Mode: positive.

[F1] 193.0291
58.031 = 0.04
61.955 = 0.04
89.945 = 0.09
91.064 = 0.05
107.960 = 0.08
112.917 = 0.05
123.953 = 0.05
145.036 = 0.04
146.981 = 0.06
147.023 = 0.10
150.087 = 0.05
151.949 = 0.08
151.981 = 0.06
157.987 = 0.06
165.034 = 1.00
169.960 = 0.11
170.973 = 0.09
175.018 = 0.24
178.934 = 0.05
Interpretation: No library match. No formula scored well. Precursor loses H2O to 175.018, CO to 165.034. Retention time: 2720 s.

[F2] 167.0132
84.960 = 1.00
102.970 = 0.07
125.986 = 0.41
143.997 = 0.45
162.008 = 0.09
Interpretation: Likely inorganic or metal-containing ion. (p = 0.80). Retention time: 2631 s.

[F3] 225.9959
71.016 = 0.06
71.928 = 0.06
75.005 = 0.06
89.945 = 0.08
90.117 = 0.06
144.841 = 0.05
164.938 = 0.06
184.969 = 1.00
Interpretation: Likely inorganic or metal-containing ion. (p = 0.65). Retention time: 2661 s.

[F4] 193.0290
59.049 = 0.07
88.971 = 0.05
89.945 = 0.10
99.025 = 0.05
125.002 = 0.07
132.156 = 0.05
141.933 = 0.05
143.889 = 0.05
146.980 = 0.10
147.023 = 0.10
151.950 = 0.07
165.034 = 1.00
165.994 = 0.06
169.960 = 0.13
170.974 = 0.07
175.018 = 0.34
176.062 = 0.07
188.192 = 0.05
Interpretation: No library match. Formula candidates: C5H9N2O4S+, score 0.47. Precursor loses H2O to 175.018, CO to 165.034. Fragments with one fitting formula: 59.049 C3H7O+. Retention time: 2634 s.

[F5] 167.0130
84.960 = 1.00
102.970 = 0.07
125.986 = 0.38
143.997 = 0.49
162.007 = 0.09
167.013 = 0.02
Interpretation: Likely inorganic or metal-containing ion. (p = 0.80). Retention time: 2666 s.

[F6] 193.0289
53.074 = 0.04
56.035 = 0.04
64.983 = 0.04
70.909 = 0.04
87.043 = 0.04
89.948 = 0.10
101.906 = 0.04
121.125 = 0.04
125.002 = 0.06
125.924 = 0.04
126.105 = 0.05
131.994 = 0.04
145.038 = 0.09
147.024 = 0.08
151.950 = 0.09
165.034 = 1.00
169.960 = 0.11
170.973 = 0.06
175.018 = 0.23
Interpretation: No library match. Formula candidates: C5H9N2O4S+, score 0.60. The first would be C5H8N2O4S as [M+H]+. Under C5H9N2O4S+: assigned ions: 175.018 C5H7N2O3S+, 165.034 C4H9N2O3S+. Precursor loses H2O to 175.018, CO to 165.034. Retention time: 2613 s.

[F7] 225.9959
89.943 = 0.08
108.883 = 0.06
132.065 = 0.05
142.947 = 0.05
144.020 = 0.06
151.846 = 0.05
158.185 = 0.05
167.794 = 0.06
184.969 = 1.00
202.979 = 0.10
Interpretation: Likely inorganic or metal-containing ion. (p = 0.65). Retention time: 2692 s.

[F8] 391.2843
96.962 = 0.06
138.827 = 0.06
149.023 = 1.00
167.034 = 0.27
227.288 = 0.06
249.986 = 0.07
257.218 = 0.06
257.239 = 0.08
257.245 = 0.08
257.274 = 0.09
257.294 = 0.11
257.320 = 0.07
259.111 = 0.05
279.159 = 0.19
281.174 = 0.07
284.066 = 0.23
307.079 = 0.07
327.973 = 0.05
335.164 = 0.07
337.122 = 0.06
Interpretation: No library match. Formula candidates: C24H39O4+, score 0.10. Retention time: 2718 s.

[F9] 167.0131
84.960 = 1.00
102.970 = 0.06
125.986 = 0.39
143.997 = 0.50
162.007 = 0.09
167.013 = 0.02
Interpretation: Likely inorganic or metal-containing ion. (p = 0.80). Retention time: 2704 s.

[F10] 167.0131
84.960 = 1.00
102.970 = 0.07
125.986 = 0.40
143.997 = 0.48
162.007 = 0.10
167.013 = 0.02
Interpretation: Likely inorganic or metal-containing ion. (p = 0.80). Retention time: 2699 s.

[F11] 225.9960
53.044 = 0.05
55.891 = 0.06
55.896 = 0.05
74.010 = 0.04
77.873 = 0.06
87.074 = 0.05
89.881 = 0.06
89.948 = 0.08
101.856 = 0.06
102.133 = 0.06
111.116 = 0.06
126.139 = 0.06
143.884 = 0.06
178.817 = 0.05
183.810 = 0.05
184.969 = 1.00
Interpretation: Likely inorganic or metal-containing ion. (p = 0.65). Retention time: 2610 s.

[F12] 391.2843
100.913 = 0.05
117.920 = 0.06
126.895 = 0.06
127.039 = 0.05 C6H7O3+
149.023 = 1.00 C8H5O3+
167.034 = 0.16 C8H7O4+
171.191 = 0.05
209.953 = 0.05
257.322 = 0.07
258.957 = 0.05
279.159 = 0.14 C16H23O4+ (C8H16 lost)
284.066 = 0.23
308.706 = 0.05
310.078 = 0.06
324.232 = 0.05
357.182 = 0.05
363.892 = 0.07
375.955 = 0.05
389.744 = 0.08
389.770 = 0.12
Interpretation: Ion formula probably C24H39O4+. Likely class: Benzene and substituted derivatives. (p = 0.59). Retention time: 2654 s.

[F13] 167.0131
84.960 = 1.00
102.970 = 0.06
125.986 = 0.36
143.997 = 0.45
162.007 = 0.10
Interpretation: Likely inorganic or metal-containing ion. (p = 0.80). Retention time: 2668 s.

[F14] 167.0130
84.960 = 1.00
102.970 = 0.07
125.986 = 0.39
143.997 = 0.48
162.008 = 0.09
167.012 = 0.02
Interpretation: Likely inorganic or metal-containing ion. (p = 0.80). Retention time: 2623 s.

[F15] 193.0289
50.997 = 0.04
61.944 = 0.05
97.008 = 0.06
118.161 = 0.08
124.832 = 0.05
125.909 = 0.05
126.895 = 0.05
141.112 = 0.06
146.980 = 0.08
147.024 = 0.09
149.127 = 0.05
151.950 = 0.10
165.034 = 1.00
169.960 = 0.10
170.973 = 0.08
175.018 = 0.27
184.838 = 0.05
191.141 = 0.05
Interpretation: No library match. No formula scored well. Precursor loses H2O to 175.018, CO to 165.034. Retention time: 2644 s.

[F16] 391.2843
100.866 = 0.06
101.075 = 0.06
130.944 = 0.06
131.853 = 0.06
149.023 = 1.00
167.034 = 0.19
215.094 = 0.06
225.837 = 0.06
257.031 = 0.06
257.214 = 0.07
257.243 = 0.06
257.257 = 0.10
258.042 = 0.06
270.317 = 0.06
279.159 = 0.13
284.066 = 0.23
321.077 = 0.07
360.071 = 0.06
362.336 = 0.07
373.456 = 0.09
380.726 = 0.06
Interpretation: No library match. Formula candidates: C24H39O4+, score 0.09. Retention time: 2725 s.

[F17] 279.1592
89.944 = 0.04
105.127 = 0.03
106.067 = 0.03
118.966 = 0.03
147.819 = 0.03
149.023 = 1.00 C8H5O3+ (C8H18O lost)
185.948 = 0.03
205.086 = 0.05 C12H13O3+ (C4H10O lost)
257.208 = 0.04
257.262 = 0.04
257.308 = 0.03
Interpretation: [M+H]+ of C16H22O4; a weak lead is Dibutyl phthalate, CCCCOC(=O)c1ccccc1C(=O)OCCCC or something close to it. Likely class: Benzene and substituted derivatives. (p = 0.52). Retention time: 2726 s.
Possible structures for C16H22O4 [M+H]+ (probability): Dibutyl phthalate, CCCCOC(=O)c1ccccc1C(=O)OCCCC, p=52%; none of these, p=48%

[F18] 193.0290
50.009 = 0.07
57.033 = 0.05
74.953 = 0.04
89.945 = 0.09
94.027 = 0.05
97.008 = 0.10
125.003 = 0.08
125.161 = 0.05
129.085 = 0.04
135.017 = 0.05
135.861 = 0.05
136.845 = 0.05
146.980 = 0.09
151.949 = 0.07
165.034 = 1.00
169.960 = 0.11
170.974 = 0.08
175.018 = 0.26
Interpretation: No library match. No formula scored well. Precursor loses H2O to 175.018, CO to 165.034. Retention time: 2716 s.

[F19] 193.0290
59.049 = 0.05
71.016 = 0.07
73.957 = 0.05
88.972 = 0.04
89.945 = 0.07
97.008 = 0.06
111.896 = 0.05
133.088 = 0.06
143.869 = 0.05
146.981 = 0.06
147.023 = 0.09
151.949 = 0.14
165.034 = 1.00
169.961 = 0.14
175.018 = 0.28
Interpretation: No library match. Formula candidates: C5H9N2O4S+, score 0.10. Precursor loses H2O to 175.018, CO to 165.034. Retention time: 2653 s.

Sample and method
Organism: Microbacterium testaceum
Study design: Actinobacteria isolated from ancient polar environments were cultured and their extracts profiled by LC-MS to assess specialized metabolite potential. Each isolate has two runs, and the study compares metabolite profiles across isolates and taxa.
Run details: strain: KRD174
Dataset: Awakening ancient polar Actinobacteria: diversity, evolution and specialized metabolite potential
